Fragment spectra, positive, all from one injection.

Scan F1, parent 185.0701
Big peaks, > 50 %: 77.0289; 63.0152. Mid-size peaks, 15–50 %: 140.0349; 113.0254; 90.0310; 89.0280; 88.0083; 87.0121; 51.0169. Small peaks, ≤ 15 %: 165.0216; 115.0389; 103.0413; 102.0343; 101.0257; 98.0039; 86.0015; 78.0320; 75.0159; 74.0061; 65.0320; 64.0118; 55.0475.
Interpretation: Ion formula probably C11H9N2O+. A better scan would help confirm this. Some main peaks are unassigned, so the spectrum may be mixed. Observed at 1.5 min.

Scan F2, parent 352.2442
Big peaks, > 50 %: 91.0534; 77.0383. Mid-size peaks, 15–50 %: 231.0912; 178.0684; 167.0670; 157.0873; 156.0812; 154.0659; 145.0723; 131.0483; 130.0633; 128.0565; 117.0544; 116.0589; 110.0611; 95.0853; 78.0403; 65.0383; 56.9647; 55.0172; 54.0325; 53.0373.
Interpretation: Small ions: 117.0544 C5H9O3+, 110.0611 C6H8NO+, 95.0853 C7H11+, 55.0172 C3H3O+, 54.0325 C3H4N+. Observed at 1.6 min.

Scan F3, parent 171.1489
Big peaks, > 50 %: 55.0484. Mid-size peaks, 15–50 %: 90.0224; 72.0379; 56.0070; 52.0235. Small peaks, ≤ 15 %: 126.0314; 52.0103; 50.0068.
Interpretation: The ion is C9H19N2O+. A better scan would help confirm this. Some main peaks are unassigned, so the spectrum may be mixed. Observed at 1.5 min.

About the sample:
Species: Antarctic bacteria
Mass spectrometer: Agilent QTOF
Run details: medium: M2
Dataset: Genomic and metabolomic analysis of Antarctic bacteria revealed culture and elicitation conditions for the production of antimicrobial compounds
